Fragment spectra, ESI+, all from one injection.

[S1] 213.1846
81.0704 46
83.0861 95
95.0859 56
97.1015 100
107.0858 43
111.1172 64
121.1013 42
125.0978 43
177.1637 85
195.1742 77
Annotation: [M+H]+ of C13H24O2; a weak lead is delta-Tridecalactone, CCCCCCCCC1CCCC(=O)O1 or something close to it. Likely class: Lactones. It comes off at 5.3 min.
Assigned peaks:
195.1742 = C13H23O+ loss of H2O
177.1637 = C13H21+ loss of 2 H2O
111.1172 = C8H15+
107.0858 = C8H11+
97.1015 = C7H13+
95.0859 = C7H11+
83.0861 = C6H11+
81.0704 = C6H9+

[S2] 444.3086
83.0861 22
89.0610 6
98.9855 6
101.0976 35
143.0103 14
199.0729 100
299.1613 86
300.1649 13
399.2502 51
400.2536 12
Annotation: C20H47NO7P+; most likely C20H43O7P as [M+NH4]+. No structure assigned. It comes off at 5.3 min.
Assigned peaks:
399.2502 = C18H40O7P+ loss of C2H7N
199.0729 = C6H16O5P+
143.0103 = C2H8O5P+
83.0861 = C6H11+
Ranked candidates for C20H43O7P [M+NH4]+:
CCCCCCOCCOP(=O)(OCCOCCCC)OCCOCCCC (in silico) 10%
other 90%

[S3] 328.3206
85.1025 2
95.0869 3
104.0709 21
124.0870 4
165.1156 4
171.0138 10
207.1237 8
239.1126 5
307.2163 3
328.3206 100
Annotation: C20H42NO2+; most likely C20H41NO2 as [M+H]+. No structure assigned. It comes off at 5.3 min.

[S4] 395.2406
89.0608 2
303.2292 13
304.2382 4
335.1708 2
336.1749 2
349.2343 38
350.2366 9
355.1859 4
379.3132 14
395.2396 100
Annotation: Tentative composition C20H36NaO6+. It comes off at 5.3 min.

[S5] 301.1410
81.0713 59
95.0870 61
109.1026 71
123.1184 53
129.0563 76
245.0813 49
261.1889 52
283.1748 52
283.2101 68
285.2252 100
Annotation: Not annotated. It comes off at 5.4 min.

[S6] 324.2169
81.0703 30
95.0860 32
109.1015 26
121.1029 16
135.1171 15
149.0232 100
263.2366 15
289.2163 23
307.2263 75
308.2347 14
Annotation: C18H30NO4+; most likely C18H26O4 as [M+NH4]+. No structure assigned. Likely class: Benzene and substituted derivatives. A better scan would help confirm this. It comes off at 5.4 min.
Assigned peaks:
149.0232 = C8H5O3+
135.1171 = C10H15+
109.1015 = C8H13+
95.0860 = C7H11+
81.0703 = C6H9+
Ranked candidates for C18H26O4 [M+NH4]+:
Dipentyl phthalate, CCCCCOC(=O)c1ccccc1C(=O)OCCCCC 5%
1-O-butyl 2-O-hexyl benzene-1,2-dicarboxylate, CCCCCCOC(=O)c1ccccc1C(=O)OCCCC 5%
CCCCOC(=O)c1ccccc1C(=O)OCC(CC)CC 3%
other 87%

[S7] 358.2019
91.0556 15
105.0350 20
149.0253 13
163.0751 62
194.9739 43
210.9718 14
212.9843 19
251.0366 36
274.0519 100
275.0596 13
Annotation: Tentative composition C21H28NO4+. Some main peaks are unassigned, so the spectrum may be mixed. It comes off at 5.4 min.

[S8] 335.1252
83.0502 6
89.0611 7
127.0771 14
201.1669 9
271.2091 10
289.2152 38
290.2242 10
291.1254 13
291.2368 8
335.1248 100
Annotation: Composition C19H20NaO4+; not identified further. This ion alone may not settle the call. It comes off at 5.4 min.

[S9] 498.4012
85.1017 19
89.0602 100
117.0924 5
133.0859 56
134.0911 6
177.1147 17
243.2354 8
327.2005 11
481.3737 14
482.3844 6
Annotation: [M+NH4]+ of C25H52O8; a weak lead is CCCCCCCCCCCOCCOCCOCCOCCOCCOCCOCCO or something close to it. Likely class: Organooxygen compounds. It comes off at 5.4 min.
Assigned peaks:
481.3737 = C25H53O8+ loss of NH3
177.1147 = C11H15NO+•
133.0859 = C6H13O3+
89.0602 = C4H9O2+
85.1017 = C6H13+
Ranked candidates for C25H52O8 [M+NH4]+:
CCCCCCCCCCCOCCOCCOCCOCCOCCOCCOCCO 56%
other 44%

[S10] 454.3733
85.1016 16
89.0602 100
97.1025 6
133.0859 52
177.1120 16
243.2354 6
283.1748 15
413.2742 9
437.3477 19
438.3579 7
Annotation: [M+NH4]+ of C23H48O7; a weak lead is CCCCCCCCCCCOCCOCCOCCOCCOCCOCCO or something close to it. Likely class: Organooxygen compounds. It comes off at 5.4 min.
Assigned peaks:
437.3477 = C23H49O7+ loss of NH3
283.1748 = C12H27O7+
177.1120 = C8H17O4+
133.0859 = C6H13O3+
89.0602 = C4H9O2+
85.1016 = C6H13+
Ranked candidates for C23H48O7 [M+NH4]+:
CCCCCCCCCCCOCCOCCOCCOCCOCCOCCO 65%
other 35%

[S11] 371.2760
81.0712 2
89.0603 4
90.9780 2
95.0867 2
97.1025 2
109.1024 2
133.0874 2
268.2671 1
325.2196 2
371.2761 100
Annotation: Composition C19H40NaO5+; not identified further. This ion alone may not settle the call. It comes off at 5.4 min.

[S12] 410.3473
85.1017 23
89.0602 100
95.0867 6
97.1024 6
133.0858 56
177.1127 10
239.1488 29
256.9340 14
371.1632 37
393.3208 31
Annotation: [M+NH4]+ of C21H44O6; a weak lead is 2-[2-[2-[2-(2-undecoxyethoxy)ethoxy]ethoxy]ethoxy]ethanol, CCCCCCCCCCCOCCOCCOCCOCCOCCO or something close to it. Likely class: Organooxygen compounds. It comes off at 5.4 min.
Assigned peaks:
393.3208 = C21H45O6+ loss of NH3
239.1488 = C10H23O6+
97.1024 = C7H13+
95.0867 = C7H11+
85.1017 = C6H13+
Ranked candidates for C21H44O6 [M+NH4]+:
2-[2-[2-[2-(2-undecoxyethoxy)ethoxy]ethoxy]ethoxy]ethanol, CCCCCCCCCCCOCCOCCOCCOCCOCCO 63%
CC(C)CCCCCCCCOCCOCCOCCOCCOCCO 5%
other 32%

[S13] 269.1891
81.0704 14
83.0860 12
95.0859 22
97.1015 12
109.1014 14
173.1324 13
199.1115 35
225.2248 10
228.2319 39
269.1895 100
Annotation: Tentative composition C19H25O+. A better scan would help confirm this. It comes off at 5.4 min.
Assigned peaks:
269.1895 = C19H25O+ (precursor)
199.1115 = C14H15O+ loss of C5H10
173.1324 = C13H17+ loss of C6H8O
109.1014 = C8H13+
97.1015 = C7H13+
95.0859 = C7H11+
83.0860 = C6H11+
81.0704 = C6H9+

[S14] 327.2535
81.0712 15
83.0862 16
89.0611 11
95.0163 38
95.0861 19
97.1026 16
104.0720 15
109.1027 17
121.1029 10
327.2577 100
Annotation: By mass alone: 95.0861 C7H11+, 83.0862 C6H11+. It comes off at 5.4 min.

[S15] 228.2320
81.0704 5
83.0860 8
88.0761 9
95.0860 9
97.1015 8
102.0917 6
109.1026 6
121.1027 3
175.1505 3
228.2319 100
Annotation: C14H30NO+; most likely C14H29NO as [M+H]+. No structure assigned. It comes off at 5.5 min.

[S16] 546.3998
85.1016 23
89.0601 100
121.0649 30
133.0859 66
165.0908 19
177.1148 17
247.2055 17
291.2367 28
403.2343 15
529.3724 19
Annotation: [M+NH4]+ of C29H52O8; a weak lead is CCCCCCCCCc1ccc(OCCOCCOCCOCCOCCOCCOCCO)cc1 or something close to it. It comes off at 5.5 min.
Assigned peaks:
403.2343 = C20H35O8+
247.2055 = C17H27O+
165.0908 = C10H13O2+
121.0649 = C8H9O+
85.1016 = C6H13+
Ranked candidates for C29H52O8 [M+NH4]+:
CCCCCCCCCc1ccc(OCCOCCOCCOCCOCCOCCOCCO)cc1 22%
CCCCCCC(C)(C)c1ccc(OCCOCCOCCOCCOCCOCCOCCO)cc1 18%
other 60%

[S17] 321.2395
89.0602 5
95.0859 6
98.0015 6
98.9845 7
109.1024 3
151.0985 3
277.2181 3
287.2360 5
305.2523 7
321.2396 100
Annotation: C18H34NaO3+; most likely C18H34O3 as [M+Na]+. No structure assigned. It comes off at 5.5 min.

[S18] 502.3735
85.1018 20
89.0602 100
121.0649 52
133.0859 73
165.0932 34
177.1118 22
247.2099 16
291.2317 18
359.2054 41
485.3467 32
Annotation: [M+NH4]+ of C27H48O7; a weak lead is CCCCCCCCCc1ccc(OCCOCCOCCOCCOCCOCCO)cc1 or something close to it. Likely class: Benzene and substituted derivatives. It comes off at 5.5 min.
Assigned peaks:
485.3467 = C27H49O7+ loss of NH3
121.0649 = C8H9O+
85.1018 = C6H13+
Ranked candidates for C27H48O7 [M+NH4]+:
CCCCCCC(C)(C)c1ccc(OCCOCCOCCOCCOCCOCCO)cc1 21%
CCCCCCCCCc1ccc(OCCOCCOCCOCCOCCOCCO)cc1 14%
other 65%

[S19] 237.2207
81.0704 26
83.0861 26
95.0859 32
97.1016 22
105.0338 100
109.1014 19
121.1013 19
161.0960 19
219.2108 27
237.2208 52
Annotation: Composition C16H29O+; not identified further. It comes off at 5.5 min.
Assigned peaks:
237.2208 = C16H29O+ (precursor)
219.2108 = C16H27+ loss of H2O
121.1013 = C9H13+
109.1014 = C8H13+
97.1016 = C7H13+
95.0859 = C7H11+
83.0861 = C6H11+
81.0704 = C6H9+

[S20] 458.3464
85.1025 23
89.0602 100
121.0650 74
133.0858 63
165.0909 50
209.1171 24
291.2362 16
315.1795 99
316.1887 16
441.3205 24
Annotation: [M+NH4]+ of C25H44O6; a weak lead is CCCCCCCCCc1ccc(OCCOCCOCCOCCOCCO)cc1 or something close to it. Likely class: Benzene and substituted derivatives. It comes off at 5.5 min.
Assigned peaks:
209.1171 = C12H17O3+
165.0909 = C10H13O2+
121.0650 = C8H9O+
Ranked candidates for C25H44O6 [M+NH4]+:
CCCCCCC(C)(C)c1ccc(OCCOCCOCCOCCOCCO)cc1 28%
CCCCCCCCCc1ccc(OCCOCCOCCOCCOCCO)cc1 14%
other 58%

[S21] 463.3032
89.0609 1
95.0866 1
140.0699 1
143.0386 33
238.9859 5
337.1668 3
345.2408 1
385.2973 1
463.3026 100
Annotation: Composition C25H44NaO6+; not identified further. This ion alone may not settle the call. It comes off at 5.5 min.

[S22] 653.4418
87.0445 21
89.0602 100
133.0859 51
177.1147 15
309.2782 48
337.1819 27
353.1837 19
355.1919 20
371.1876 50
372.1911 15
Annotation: By mass alone: 89.0602 C4H9O2+, 87.0445 C4H7O2+. Possible markers: 89.0602 (polyethylene glycol unit). It comes off at 5.5 min.

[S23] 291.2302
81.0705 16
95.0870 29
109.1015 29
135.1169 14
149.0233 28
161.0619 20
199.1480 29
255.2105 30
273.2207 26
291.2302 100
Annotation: Losses from the precursor: H2O to 273.2207, 2 H2O to 255.2105. By mass alone: 135.1169 C10H15+, 109.1015 C8H13+, 81.0705 C6H9+. It comes off at 5.5 min.

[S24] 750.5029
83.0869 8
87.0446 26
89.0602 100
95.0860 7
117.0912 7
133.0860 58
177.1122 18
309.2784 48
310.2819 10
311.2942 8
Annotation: Tentative composition C38H72NO13+. It comes off at 5.5 min.
Assigned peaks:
311.2942 = C20H39O2+
177.1122 = C8H17O4+
133.0860 = C6H13O3+
117.0912 = C6H13O2+
95.0860 = C7H11+
89.0602 = C4H9O2+
87.0446 = C4H7O2+
Ranked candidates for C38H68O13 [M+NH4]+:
CCCCCCCCCc1ccc(OCCOCCOCCOCCOCCOCCOCCOCCOCCOCCOCCC(=O)O)cc1 49%
other 51%

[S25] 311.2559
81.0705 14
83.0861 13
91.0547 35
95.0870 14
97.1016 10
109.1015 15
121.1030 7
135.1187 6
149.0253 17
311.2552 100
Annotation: Tentative composition C17H36NaO3+. It comes off at 5.6 min.

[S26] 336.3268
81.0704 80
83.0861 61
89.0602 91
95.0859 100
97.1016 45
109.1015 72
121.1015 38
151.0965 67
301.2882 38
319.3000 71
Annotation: Tentative composition C22H42NO+. It comes off at 5.6 min.
Assigned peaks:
319.3000 = C22H39O+ loss of NH3
121.1015 = C9H13+
109.1015 = C8H13+
97.1016 = C7H13+
95.0859 = C7H11+
83.0861 = C6H11+
81.0704 = C6H9+

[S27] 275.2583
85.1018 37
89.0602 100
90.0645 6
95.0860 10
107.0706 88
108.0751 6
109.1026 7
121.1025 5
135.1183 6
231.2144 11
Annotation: Likely 2-(2-dodecoxyethoxy)ethanol, CCCCCCCCCCCCOCCOCCO or a close isomer (C16H34O3, [M+H]+). Likely class: Organooxygen compounds. It comes off at 5.6 min.
Assigned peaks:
121.1025 = C9H13+
107.0706 = C4H11O3+
95.0860 = C7H11+
85.1018 = C6H13+
Ranked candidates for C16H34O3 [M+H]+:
2-(2-dodecoxyethoxy)ethanol, CCCCCCCCCCCCOCCOCCO 73%
other 27%

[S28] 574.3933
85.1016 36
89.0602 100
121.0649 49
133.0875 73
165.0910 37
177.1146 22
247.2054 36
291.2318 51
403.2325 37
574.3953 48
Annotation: Tentative composition C30H56NO9+. It comes off at 5.6 min.
Assigned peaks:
574.3953 = C30H56NO9+ (precursor)
403.2325 = C20H35O8+
291.2318 = C19H31O2+
247.2054 = C17H27O+
177.1146 = C11H15NO+•
165.0910 = C10H13O2+
121.0649 = C8H9O+
89.0602 = C4H9O2+
85.1016 = C6H13+

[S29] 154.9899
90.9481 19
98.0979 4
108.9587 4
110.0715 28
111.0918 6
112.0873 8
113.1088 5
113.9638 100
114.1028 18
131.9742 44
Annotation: Reads as iron adduct ion (FeC4H7N2O+). It comes off at 5.6 min.

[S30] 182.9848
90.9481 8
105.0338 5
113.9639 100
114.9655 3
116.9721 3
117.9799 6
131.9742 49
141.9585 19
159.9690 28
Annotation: Reads as inorganic or metal-containing ion. It comes off at 5.6 min.

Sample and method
Mass spectrometer: Q Exactive
Sample metadata: run type: blank
Dataset: MS Group 4 Person 4.1 through 4.4
Repository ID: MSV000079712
